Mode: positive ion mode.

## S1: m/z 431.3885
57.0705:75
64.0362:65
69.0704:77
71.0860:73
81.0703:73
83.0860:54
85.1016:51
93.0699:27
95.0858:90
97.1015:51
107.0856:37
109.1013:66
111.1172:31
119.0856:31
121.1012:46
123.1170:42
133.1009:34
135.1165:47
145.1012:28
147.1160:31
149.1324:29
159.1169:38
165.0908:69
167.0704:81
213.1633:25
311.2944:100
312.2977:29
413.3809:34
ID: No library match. No confident formula. Fragments with one fitting formula: 149.1324 C11H17+, 119.0856 C9H11+, 111.1172 C8H15+, 109.1013 C8H13+, 107.0856 C8H11+, 97.1015 C7H13+, 95.0858 C7H11+, 93.0699 C7H9+, 85.1016 C6H13+, 83.0860 C6H11+, 81.0703 C6H9+, 71.0860 C5H11+, 69.0704 C5H9+, 57.0705 C4H9+. Retention 497 s.

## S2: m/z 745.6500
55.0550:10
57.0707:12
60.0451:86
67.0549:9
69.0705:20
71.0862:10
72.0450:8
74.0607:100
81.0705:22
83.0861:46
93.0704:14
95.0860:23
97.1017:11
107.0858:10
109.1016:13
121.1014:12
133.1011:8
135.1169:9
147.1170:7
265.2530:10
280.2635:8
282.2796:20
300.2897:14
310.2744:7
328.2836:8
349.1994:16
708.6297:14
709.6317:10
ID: Ion formula probably C47H86NO5+. What was isolated is the M+1 isotope of that ion. Retention 498 s.

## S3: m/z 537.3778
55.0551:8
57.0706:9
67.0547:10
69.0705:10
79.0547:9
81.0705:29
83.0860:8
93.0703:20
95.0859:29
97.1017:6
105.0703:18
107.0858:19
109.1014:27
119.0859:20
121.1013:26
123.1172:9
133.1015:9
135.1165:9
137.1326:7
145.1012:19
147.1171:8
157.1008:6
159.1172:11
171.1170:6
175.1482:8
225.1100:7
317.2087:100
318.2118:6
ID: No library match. No confident formula. Fragments with one fitting formula: 171.1170 C13H15+, 157.1008 C12H13+, 137.1326 C10H17+, 119.0859 C9H11+, 109.1014 C8H13+, 107.0858 C8H11+, 105.0703 C8H9+, 97.1017 C7H13+, 95.0859 C7H11+, 93.0703 C7H9+, 83.0860 C6H11+, 81.0705 C6H9+, 79.0547 C6H7+, 69.0705 C5H9+, 67.0547 C5H7+, 57.0706 C4H9+, 55.0551 C4H7+. Retention 501 s.

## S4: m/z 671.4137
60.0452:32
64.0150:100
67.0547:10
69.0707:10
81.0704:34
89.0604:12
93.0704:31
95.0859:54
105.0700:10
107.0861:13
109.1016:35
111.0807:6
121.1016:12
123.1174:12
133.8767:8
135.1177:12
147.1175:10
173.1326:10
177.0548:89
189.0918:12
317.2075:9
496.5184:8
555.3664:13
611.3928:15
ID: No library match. No confident formula. Fragments with one fitting formula: 173.1326 C13H17+, 111.0807 C7H11O+, 109.1016 C8H13+, 107.0861 C8H11+, 105.0700 C8H9+, 95.0859 C7H11+, 93.0704 C7H9+, 89.0604 C4H9O2+, 81.0704 C6H9+, 69.0707 C5H9+, 67.0547 C5H7+, 60.0452 C2H6NO+. Retention 501 s.

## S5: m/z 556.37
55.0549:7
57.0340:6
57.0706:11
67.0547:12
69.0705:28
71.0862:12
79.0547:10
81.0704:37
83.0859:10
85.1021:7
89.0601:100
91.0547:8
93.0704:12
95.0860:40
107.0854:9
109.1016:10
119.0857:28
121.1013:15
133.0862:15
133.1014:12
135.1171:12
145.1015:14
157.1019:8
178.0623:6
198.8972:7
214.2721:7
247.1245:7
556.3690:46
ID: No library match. No confident formula. Fragments with one fitting formula: 157.1019 C12H13+, 119.0857 C9H11+, 109.1016 C8H13+, 107.0854 C8H11+, 95.0860 C7H11+, 93.0704 C7H9+, 91.0547 C7H7+, 89.0601 C4H9O2+, 85.1021 C6H13+, 83.0859 C6H11+, 81.0704 C6H9+, 79.0547 C6H7+, 71.0862 C5H11+, 69.0705 C5H9+, 67.0547 C5H7+, 57.0706 C4H9+, 57.0340 C3H5O+, 55.0549 C4H7+. Retention 503 s.

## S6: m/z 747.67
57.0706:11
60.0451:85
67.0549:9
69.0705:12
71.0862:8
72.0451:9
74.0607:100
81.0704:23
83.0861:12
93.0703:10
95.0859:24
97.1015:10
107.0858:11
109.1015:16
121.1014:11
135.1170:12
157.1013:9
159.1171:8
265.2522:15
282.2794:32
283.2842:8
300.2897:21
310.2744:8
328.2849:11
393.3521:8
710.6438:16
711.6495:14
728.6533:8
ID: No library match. No confident formula. Fragments with one fitting formula: 157.1013 C12H13+, 109.1015 C8H13+, 107.0858 C8H11+, 97.1015 C7H13+, 95.0859 C7H11+, 93.0703 C7H9+, 83.0861 C6H11+, 81.0704 C6H9+, 74.0607 C3H8NO+, 72.0451 C3H6NO+, 71.0862 C5H11+, 69.0705 C5H9+, 67.0549 C5H7+, 60.0451 C2H6NO+, 57.0706 C4H9+. Retention 503 s.

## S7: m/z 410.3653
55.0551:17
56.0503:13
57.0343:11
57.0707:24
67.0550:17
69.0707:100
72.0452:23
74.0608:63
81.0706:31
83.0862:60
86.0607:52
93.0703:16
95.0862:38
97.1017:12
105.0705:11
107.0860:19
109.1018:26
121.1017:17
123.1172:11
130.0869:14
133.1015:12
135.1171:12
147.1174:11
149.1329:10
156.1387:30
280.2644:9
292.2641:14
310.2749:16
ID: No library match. No confident formula. Fragments with one fitting formula: 156.1387 C9H18NO+, 149.1329 C11H17+, 130.0869 C6H12NO2+, 109.1018 C8H13+, 107.0860 C8H11+, 105.0705 C8H9+, 97.1017 C7H13+, 95.0862 C7H11+, 93.0703 C7H9+, 86.0607 C4H8NO+, 83.0862 C6H11+, 81.0706 C6H9+, 74.0608 C3H8NO+, 72.0452 C3H6NO+, 69.0707 C5H9+, 67.0550 C5H7+, 57.0707 C4H9+, 57.0343 C3H5O+, 56.0503 C3H6N+, 55.0551 C4H7+. Retention 504 s.

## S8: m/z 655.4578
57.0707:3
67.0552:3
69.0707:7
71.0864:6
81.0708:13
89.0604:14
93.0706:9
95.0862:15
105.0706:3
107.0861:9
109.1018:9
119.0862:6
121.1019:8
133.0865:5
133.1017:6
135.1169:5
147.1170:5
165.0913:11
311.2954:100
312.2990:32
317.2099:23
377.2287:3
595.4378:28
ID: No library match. No confident formula. Fragments with one fitting formula: 119.0862 C9H11+, 109.1018 C8H13+, 107.0861 C8H11+, 95.0862 C7H11+, 93.0706 C7H9+, 89.0604 C4H9O2+, 81.0708 C6H9+, 71.0864 C5H11+, 69.0707 C5H9+. Retention 505 s.

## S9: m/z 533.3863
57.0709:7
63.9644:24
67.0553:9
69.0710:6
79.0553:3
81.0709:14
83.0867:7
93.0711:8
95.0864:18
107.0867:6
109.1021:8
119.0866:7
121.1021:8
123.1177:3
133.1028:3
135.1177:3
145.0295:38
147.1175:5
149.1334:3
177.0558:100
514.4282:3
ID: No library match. No confident formula. Fragments with one fitting formula: 109.1021 C8H13+, 95.0864 C7H11+. Retention 506 s.

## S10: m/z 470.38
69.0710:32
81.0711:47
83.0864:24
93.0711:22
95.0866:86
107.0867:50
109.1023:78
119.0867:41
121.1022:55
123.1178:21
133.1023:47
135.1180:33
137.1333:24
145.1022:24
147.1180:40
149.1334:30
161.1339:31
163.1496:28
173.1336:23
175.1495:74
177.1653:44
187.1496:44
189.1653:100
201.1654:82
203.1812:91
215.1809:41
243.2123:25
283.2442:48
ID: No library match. No confident formula. Fragments with one fitting formula: 173.1336 C13H17+, 149.1334 C11H17+, 137.1333 C10H17+, 83.0864 C6H11+. Retention 507 s.

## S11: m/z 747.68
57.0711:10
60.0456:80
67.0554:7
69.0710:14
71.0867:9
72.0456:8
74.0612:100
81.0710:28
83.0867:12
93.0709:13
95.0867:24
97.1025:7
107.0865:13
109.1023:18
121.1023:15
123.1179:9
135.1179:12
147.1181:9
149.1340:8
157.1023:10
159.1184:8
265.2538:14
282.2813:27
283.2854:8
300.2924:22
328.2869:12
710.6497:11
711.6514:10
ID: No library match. No confident formula. Fragments with one fitting formula: 157.1023 C12H13+, 107.0865 C8H11+, 93.0709 C7H9+. Retention 507 s.

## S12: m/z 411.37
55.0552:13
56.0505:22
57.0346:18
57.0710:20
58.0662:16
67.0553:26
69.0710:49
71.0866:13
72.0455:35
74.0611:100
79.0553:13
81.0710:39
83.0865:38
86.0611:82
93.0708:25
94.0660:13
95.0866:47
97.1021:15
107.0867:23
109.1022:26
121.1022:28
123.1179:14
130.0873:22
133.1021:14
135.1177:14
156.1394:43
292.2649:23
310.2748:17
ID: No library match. No confident formula. Fragments with one fitting formula: 156.1394 C9H18NO+, 109.1022 C8H13+, 97.1021 C7H13+, 94.0660 C6H8N+, 93.0708 C7H9+. Retention 508 s.

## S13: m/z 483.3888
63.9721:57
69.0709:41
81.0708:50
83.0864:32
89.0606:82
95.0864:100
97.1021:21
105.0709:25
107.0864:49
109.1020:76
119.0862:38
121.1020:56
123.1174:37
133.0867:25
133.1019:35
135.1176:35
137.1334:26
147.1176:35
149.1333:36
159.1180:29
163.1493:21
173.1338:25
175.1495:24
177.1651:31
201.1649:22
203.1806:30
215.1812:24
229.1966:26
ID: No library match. No confident formula. Fragments with one fitting formula: 163.1493 C12H19+, 149.1333 C11H17+, 137.1334 C10H17+, 119.0862 C9H11+, 109.1020 C8H13+, 107.0864 C8H11+, 105.0709 C8H9+, 97.1021 C7H13+, 95.0864 C7H11+, 89.0606 C4H9O2+, 83.0864 C6H11+, 81.0708 C6H9+. Retention 514 s.

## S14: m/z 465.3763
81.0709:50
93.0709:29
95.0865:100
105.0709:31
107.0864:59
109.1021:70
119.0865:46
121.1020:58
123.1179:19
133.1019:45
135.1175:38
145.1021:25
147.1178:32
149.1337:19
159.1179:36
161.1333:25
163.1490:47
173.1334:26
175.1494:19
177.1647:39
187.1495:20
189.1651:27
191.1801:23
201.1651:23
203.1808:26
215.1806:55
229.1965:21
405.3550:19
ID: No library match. No confident formula. Fragments with one fitting formula: 173.1334 C13H17+, 163.1490 C12H19+, 161.1333 C12H17+, 119.0865 C9H11+, 109.1021 C8H13+, 107.0864 C8H11+, 105.0709 C8H9+, 95.0865 C7H11+, 93.0709 C7H9+. Retention 514 s.

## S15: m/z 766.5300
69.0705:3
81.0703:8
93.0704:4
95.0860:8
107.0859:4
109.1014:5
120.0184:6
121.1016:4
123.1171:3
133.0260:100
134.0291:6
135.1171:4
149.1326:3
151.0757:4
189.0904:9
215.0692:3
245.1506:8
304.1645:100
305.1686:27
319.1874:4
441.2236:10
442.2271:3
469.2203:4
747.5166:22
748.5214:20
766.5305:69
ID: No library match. No confident formula. Fragments with one fitting formula: 95.0860 C7H11+, 81.0703 C6H9+. Retention 518 s.

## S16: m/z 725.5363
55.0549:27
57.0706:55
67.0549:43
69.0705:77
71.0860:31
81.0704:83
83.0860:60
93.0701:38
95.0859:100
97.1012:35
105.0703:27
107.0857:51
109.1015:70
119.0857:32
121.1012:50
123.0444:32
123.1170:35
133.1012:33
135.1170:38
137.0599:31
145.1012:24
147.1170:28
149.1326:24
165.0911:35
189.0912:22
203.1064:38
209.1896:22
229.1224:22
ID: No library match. No confident formula. Fragments with one fitting formula: 149.1326 C11H17+, 123.0444 C7H7O2+, 119.0857 C9H11+, 109.1015 C8H13+, 107.0857 C8H11+, 105.0703 C8H9+, 97.1012 C7H13+, 95.0859 C7H11+, 93.0701 C7H9+, 83.0860 C6H11+, 81.0704 C6H9+, 71.0860 C5H11+, 69.0705 C5H9+, 67.0549 C5H7+, 57.0706 C4H9+, 55.0549 C4H7+. Retention 518 s.

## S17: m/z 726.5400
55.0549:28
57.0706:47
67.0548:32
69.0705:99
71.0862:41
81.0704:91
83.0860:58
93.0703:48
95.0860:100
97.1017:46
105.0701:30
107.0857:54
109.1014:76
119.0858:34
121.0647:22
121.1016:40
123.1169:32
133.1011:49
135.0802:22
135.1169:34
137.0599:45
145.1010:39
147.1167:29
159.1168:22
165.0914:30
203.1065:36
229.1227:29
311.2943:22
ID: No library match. No confident formula. Fragments with one fitting formula: 119.0858 C9H11+, 109.1014 C8H13+, 107.0857 C8H11+, 105.0701 C8H9+, 97.1017 C7H13+, 95.0860 C7H11+, 93.0703 C7H9+, 83.0860 C6H11+, 81.0704 C6H9+, 71.0862 C5H11+, 69.0705 C5H9+, 67.0548 C5H7+, 57.0706 C4H9+, 55.0549 C4H7+. Retention 519 s.

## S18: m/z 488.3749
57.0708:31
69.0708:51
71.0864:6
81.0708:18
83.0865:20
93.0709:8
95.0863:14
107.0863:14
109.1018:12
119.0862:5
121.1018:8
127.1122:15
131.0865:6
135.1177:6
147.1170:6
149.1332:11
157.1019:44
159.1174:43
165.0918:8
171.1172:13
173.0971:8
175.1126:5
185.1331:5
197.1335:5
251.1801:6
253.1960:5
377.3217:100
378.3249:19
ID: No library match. No confident formula. Fragments with one fitting formula: 171.1172 C13H15+, 165.0918 C10H13O2+, 157.1019 C12H13+, 149.1332 C11H17+, 131.0865 C10H11+, 127.1122 C8H15O+, 119.0862 C9H11+, 109.1018 C8H13+, 107.0863 C8H11+, 95.0863 C7H11+, 93.0709 C7H9+, 83.0865 C6H11+, 81.0708 C6H9+, 71.0864 C5H11+, 69.0708 C5H9+. Retention 522 s.

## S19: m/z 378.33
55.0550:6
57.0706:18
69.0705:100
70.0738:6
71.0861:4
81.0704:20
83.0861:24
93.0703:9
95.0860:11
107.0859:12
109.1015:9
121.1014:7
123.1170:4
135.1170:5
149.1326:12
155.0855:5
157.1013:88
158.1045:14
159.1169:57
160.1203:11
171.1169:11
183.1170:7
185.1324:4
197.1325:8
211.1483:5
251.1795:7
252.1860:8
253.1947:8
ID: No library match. No confident formula. Fragments with one fitting formula: 171.1169 C13H15+, 157.1013 C12H13+, 149.1326 C11H17+, 109.1015 C8H13+, 107.0859 C8H11+, 95.0860 C7H11+, 93.0703 C7H9+, 83.0861 C6H11+, 81.0704 C6H9+, 69.0705 C5H9+, 57.0706 C4H9+, 55.0550 C4H7+. Retention 522 s.

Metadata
Organism or sample type: Euphorbiaceae
Acquired on: Q-Exactive Plus
Preparation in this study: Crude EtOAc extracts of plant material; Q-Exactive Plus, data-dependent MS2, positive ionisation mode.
Material: plant crude extract
Extract: ethyl acetate
Method: Q-Exactive Plus, ddMS2, positive mode
Setting: New Caledonia
Project: New Caledonian Euphorbiaceae part1
MassIVE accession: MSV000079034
